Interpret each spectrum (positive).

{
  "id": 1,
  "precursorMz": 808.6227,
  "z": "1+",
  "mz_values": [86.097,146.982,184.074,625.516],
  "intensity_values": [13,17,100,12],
  "ion": ["C5H12N+","","C5H15NO4P+",""]
}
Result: Ion formula probably C47H87NO7P+. The spectrum may be mixed. It comes off at 10.9 min.

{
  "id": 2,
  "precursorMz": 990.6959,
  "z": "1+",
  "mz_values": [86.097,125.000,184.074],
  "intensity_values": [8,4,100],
  "ion": ["C5H12N+","C2H6O4P+","C5H15NO4P+"]
}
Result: Likely the lipid PC 52:12 (C60H96NO8P, [M+H]+). Estimated probability 0.84. It comes off at 10.9 min.

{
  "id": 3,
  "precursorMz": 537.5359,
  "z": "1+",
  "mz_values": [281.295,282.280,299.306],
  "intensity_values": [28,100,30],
  "ion": ["C18H37N2+","C18H36NO+","C18H39N2O+"]
}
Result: Likely N-[2-(hexadecanoylamino)ethyl]hexadecanamide, CCCCCCCCCCCCCCCC(=O)NCCNC(=O)CCCCCCCCCCCCCCC or a close isomer (C34H68N2O2, [M+H]+). Class: Fatty Acyls. Estimated probability 0.73. It comes off at 10.9 min.
Structure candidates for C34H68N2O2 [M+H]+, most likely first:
  73% N-[2-(hexadecanoylamino)ethyl]hexadecanamide, CCCCCCCCCCCCCCCC(=O)NCCNC(=O)CCCCCCCCCCCCCCC
  4% 2-hexyl-N-[2-(2-hexyldecanoylamino)ethyl]decanamide, CCCCCCCCC(CCCCCC)C(=O)NCCNC(=O)C(CCCCCC)CCCCCCCC
  23% other

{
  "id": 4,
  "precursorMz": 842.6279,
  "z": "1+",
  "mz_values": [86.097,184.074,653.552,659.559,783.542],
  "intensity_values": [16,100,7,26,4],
  "ion": ["C5H12N+","C5H15NO4P+","C36H78O7P+","",""]
}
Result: Ion formula probably C47H89NO9P+. This ion alone may not settle the call. Estimated probability 0.78. It comes off at 11.0 min.

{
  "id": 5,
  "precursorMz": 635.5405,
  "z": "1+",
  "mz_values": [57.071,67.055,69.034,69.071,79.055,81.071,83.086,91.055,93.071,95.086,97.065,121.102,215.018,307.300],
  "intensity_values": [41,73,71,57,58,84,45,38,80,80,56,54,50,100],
  "ion": ["C4H9+","C5H7+","C4H5O+","C5H9+","C6H7+","C6H9+","C6H11+","C7H7+","C7H9+","C7H11+","C6H9O+","C9H13+","","C21H39O+"]
}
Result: Ion formula probably C43H71O3+. It comes off at 11.0 min.

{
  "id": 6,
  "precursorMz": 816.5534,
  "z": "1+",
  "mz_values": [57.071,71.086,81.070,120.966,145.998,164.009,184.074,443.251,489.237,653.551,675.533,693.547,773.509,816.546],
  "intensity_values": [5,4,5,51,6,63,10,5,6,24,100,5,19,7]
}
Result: Ion formula C45H80NNaO8P+; adduct and structure open. It comes off at 11.1 min.

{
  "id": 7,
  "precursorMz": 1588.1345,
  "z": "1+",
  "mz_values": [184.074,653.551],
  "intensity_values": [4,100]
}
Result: Ion formula C90H161N2O16P2+; adduct and structure open. This ion alone may not settle the call. Much of the strong signal is not assigned to this ion. It comes off at 11.1 min.

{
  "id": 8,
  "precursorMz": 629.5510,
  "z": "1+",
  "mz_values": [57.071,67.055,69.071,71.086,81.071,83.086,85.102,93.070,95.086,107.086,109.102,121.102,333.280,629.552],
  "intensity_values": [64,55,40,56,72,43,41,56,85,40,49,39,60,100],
  "ion": ["C4H9+","C5H7+","C5H9+","C5H11+","C6H9+","C6H11+","C6H13+","C7H9+","C7H11+","C8H11+","C8H13+","C9H13+","C22H37O2+","precursor"]
}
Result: Ion formula probably C41H73O4+. Estimated probability 0.74. It comes off at 11.2 min.

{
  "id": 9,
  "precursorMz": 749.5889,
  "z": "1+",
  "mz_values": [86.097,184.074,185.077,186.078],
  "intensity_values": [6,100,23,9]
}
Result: Likely the lipid PC 33:0 (C41H82NO8P, [M+H]+). The selected precursor is its M+1 isotope peak. Estimated probability 0.85. It comes off at 11.2 min.

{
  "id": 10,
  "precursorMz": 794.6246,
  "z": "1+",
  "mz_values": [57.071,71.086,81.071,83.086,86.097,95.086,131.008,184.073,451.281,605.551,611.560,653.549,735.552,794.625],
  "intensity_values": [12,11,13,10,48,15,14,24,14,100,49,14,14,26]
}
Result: Mass differences fit C3H9N to 735.552. Fragments with one fitting formula: 95.086 C7H11+, 86.097 C5H12N+, 83.086 C6H11+, 81.071 C6H9+, 71.086 C5H11+, 57.071 C4H9+. It comes off at 11.4 min.

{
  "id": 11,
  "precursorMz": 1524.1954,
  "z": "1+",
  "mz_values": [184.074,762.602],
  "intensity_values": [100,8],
  "ion": ["C5H15NO4P+",""]
}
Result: A weak lead: PC 34:0, C42H84NO8P, [2M+H]+. This ion alone may not settle the call. Estimated probability 0.65. It comes off at 11.4 min.

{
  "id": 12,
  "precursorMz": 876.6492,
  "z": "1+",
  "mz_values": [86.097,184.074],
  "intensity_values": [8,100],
  "ion": ["C5H12N+","C5H15NO4P+"]
}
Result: C51H91NO8P+; most likely C51H90NO8P as [M+H]+. No structure assigned. Estimated probability 0.88. It comes off at 11.5 min.

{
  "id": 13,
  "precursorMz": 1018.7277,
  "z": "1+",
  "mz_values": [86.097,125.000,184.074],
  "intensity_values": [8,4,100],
  "ion": ["C5H12N+","C2H6O4P+","C5H15NO4P+"]
}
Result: A weak lead: PC 54:12, C62H100NO8P, [M+H]+. Estimated probability 0.56. It comes off at 11.5 min.

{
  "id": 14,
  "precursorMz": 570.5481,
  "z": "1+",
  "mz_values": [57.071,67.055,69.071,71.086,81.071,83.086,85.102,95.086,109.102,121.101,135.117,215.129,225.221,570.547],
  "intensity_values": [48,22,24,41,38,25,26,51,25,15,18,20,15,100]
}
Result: Formula candidates: C35H72NO4+ (92% of fragment height). If C35H72NO4+: fragments: 215.129 C11H19O4+, 135.117 C10H15+, 121.101 C9H13+, 109.102 C8H13+, 95.086 C7H11+, 85.102 C6H13+, 83.086 C6H11+, 81.071 C6H9+, 71.086 C5H11+, 69.071 C5H9+, 67.055 C5H7+, 57.071 C4H9+. It comes off at 11.5 min.

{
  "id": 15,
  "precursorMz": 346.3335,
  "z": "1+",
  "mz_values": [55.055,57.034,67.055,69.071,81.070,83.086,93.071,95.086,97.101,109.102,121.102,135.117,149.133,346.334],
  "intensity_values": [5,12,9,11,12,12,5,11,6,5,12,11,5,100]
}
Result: Fragments with one fitting formula: 135.117 C10H15+, 121.102 C9H13+, 109.102 C8H13+, 97.101 C7H13+, 95.086 C7H11+, 93.071 C7H9+, 83.086 C6H11+, 81.070 C6H9+, 69.071 C5H9+, 67.055 C5H7+, 57.034 C3H5O+, 55.055 C4H7+. Formula candidates: C20H44NO3+ (89% of fragment height). It comes off at 11.5 min.

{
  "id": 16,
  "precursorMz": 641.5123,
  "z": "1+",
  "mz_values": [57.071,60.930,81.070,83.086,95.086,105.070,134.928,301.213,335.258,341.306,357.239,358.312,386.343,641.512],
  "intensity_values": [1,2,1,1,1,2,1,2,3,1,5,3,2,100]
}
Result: Ion formula probably C39H70NaO5+. This ion alone may not settle the call. It comes off at 11.5 min.

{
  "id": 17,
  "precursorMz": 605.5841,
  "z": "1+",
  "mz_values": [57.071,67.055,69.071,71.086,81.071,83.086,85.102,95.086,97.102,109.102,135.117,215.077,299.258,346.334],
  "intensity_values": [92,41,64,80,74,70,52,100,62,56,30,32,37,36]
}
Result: Fragments with one fitting formula: 135.117 C10H15+, 109.102 C8H13+, 97.102 C7H13+, 95.086 C7H11+, 85.102 C6H13+, 83.086 C6H11+, 81.071 C6H9+, 71.086 C5H11+, 69.071 C5H9+, 67.055 C5H7+, 57.071 C4H9+. The spectrum may be mixed. It comes off at 11.6 min.

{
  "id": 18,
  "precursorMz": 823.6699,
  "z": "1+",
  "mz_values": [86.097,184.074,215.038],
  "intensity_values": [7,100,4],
  "ion": ["C5H12N+","",""]
}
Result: Ion formula probably C46H93N2NaO6P+. Estimated probability 0.58. It comes off at 11.6 min.

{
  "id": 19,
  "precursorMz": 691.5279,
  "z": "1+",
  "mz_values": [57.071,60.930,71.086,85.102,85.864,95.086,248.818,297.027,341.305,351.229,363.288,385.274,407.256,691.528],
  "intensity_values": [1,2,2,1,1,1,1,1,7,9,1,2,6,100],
  "ion": ["C4H9+","","C5H11+","C6H13+","","C7H11+","","","C21H41O3+","","C21H40NaO3+","","C25H36NaO3+","precursor"]
}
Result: Ion formula probably C43H72NaO5+. Class: Glycerolipids. Estimated probability 0.77. It comes off at 11.6 min.

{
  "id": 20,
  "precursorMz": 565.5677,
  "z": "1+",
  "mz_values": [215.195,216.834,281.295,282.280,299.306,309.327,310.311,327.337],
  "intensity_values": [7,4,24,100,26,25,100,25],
  "ion": ["","","C18H37N2+","C18H36NO+","C18H39N2O+","C20H41N2+","C20H40NO+","C20H43N2O+"]
}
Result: Likely N-[2-(hexadecanoylamino)ethyl]octadecanamide, CCCCCCCCCCCCCCCCCC(=O)NCCNC(=O)CCCCCCCCCCCCCCC or a close isomer (C36H72N2O2, [M+H]+). Estimated probability 0.73. It comes off at 11.6 min.
Structure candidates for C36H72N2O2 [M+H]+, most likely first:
  73% N-[2-(hexadecanoylamino)ethyl]octadecanamide, CCCCCCCCCCCCCCCCCC(=O)NCCNC(=O)CCCCCCCCCCCCCCC
  27% other

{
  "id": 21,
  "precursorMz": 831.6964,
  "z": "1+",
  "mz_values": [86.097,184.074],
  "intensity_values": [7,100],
  "ion": ["C5H12N+","C5H15NO4P+"]
}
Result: Ion formula probably C47H96N2O7P+. This ion alone may not settle the call. Estimated probability 0.83. It comes off at 11.7 min.

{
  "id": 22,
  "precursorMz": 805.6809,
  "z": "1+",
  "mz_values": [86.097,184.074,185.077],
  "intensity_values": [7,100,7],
  "ion": ["C5H12N+","C5H15NO4P+",""]
}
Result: Ion formula probably C45H94N2O7P+. Estimated probability 0.74. It comes off at 11.8 min.

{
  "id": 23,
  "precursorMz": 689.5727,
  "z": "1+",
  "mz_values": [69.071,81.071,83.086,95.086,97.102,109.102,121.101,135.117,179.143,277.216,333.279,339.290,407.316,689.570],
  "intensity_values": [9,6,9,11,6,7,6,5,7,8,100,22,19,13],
  "ion": ["C5H9+","C6H9+","C6H11+","C7H11+","C7H13+","C8H13+","C9H13+","C10H15+","C12H19O+","C18H29O2+","C22H37O2+","C21H39O3+","C25H43O4+","precursor"]
}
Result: Ion formula probably C43H77O6+. It comes off at 11.8 min.

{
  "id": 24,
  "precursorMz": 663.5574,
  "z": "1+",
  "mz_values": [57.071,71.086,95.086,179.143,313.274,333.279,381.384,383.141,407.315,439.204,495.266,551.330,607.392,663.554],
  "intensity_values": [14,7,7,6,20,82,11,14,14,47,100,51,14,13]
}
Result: Ion formula C41H75O6+; adduct and structure open. Much of the strong signal is not assigned to this ion. The spectrum may be mixed. It comes off at 11.8 min.

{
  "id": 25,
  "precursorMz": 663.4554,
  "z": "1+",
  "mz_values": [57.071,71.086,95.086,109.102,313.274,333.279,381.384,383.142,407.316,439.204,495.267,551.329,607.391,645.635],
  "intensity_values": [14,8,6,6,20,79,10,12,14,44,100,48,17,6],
  "ion": ["C4H9+","C5H11+","C7H11+","C8H13+","","","","C22H24O4P+","","C26H32O4P+","C30H40O4P+","C34H48O4P+","C38H56O4P+",""]
}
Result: [M+H]+ of C42H63O4P; best candidate, uncertain: Tris(2,4-di-tert-butylphenyl)phosphate, CC(C)(C)c1ccc(OP(=O)(Oc2ccc(C(C)(C)C)cc2C(C)(C)C)Oc2ccc(C(C)(C)C)cc2C(C)(C)C)c(C(C)(C)C)c1. Estimated probability 0.55. It comes off at 11.8 min.
Structure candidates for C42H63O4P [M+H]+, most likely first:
  55% Tris(2,4-di-tert-butylphenyl)phosphate, CC(C)(C)c1ccc(OP(=O)(Oc2ccc(C(C)(C)C)cc2C(C)(C)C)Oc2ccc(C(C)(C)C)cc2C(C)(C)C)c(C(C)(C)C)c1
  9% tris(3,5-ditert-butylphenyl) phosphate, CC(C)(C)c1cc(OP(=O)(Oc2cc(C(C)(C)C)cc(C(C)(C)C)c2)Oc2cc(C(C)(C)C)cc(C(C)(C)C)c2)cc(C(C)(C)C)c1
  5% tris(2,5-ditert-butylphenyl) phosphate, CC(C)(C)c1ccc(C(C)(C)C)c(OP(=O)(Oc2cc(C(C)(C)C)ccc2C(C)(C)C)Oc2cc(C(C)(C)C)ccc2C(C)(C)C)c1
  5% tris(3,4-ditert-butylphenyl) phosphate, CC(C)(C)c1ccc(OP(=O)(Oc2ccc(C(C)(C)C)c(C(C)(C)C)c2)Oc2ccc(C(C)(C)C)c(C(C)(C)C)c2)cc1C(C)(C)C
  26% other

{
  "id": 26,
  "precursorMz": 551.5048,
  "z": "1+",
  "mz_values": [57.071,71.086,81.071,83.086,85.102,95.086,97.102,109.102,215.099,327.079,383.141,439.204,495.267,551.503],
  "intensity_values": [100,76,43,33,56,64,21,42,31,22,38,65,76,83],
  "ion": ["C4H9+","C5H11+","C6H9+","C6H11+","C6H13+","C7H11+","C7H13+","C8H13+","","","","","","precursor"]
}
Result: Ion formula C35H67O4+; adduct and structure open. Class: Glycerolipids. A better scan would help confirm this. Estimated probability 0.96. It comes off at 11.8 min.

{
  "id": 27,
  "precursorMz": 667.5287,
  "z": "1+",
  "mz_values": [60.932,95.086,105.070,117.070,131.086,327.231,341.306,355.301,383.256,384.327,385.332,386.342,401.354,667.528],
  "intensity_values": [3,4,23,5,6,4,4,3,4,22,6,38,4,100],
  "ion": ["","C7H11+","C8H9+","C9H9+","C10H11+","C20H32NaO2+","C21H41O3+","C25H39O+","C23H36NaO3+","","","","","precursor"]
}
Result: Ion formula probably C41H72NaO5+. It comes off at 11.8 min.

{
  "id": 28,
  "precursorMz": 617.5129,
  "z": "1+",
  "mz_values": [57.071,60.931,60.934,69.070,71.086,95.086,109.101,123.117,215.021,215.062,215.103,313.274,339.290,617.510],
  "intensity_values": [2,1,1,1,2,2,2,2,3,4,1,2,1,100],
  "ion": ["C4H9+","","","C5H9+","C5H11+","C7H11+","C8H13+","C9H15+","","","","C19H37O3+","C21H39O3+","precursor"]
}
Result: Ion formula C37H70NaO5+; adduct and structure open. Class: Glycerolipids. This ion alone may not settle the call. Estimated probability 0.92. It comes off at 11.9 min.

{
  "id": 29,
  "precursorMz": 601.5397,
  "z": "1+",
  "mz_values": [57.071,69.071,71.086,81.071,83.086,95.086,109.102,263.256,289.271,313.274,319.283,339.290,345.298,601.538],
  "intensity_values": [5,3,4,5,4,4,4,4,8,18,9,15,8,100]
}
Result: Fragments with one fitting formula: 109.102 C8H13+, 95.086 C7H11+, 83.086 C6H11+, 81.071 C6H9+, 71.086 C5H11+, 69.071 C5H9+, 57.071 C4H9+. It comes off at 11.9 min.

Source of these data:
Species: Danio rerio
Instrument: Thermo Q Exactive HF-X Orbitrap
Study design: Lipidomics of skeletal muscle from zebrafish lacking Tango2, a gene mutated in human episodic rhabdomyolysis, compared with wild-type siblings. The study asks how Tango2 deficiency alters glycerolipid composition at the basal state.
Run details: time: 4 weeks; method: reversed phase C18, positive/negative switching, lipidomics; genotype: tango2 mutant; material: muscle; chromatography: Reversed phase; ACQUITY UPLC BEH C18 (100 x 2.1mm,1.7um)
Dataset: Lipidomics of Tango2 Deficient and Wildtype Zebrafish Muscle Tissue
